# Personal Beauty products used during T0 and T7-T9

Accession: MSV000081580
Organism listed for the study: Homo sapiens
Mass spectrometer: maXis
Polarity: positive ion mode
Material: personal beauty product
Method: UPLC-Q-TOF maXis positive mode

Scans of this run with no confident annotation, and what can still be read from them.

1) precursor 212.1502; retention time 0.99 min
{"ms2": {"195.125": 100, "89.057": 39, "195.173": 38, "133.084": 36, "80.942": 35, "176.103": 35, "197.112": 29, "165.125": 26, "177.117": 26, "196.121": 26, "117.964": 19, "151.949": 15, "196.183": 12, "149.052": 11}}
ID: Ion formula probably C8H22NO5+. Another ion of the same compound would help confirm this. Some main peaks are unassigned, so the spectrum may be mixed.

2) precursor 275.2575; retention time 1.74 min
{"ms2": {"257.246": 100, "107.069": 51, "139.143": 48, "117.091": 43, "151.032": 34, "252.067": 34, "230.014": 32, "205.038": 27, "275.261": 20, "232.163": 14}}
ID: Neutral losses: H2O to 257.246. Low-mass fragments fit 107.069 C4H11O3+. No formula scored well. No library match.

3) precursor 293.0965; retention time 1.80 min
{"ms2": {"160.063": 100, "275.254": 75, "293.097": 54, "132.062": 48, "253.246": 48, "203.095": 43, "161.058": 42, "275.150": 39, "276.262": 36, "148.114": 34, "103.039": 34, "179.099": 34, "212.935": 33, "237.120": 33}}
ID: Low-mass fragments fit 103.039 C4H7O3+. No formula scored well. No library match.
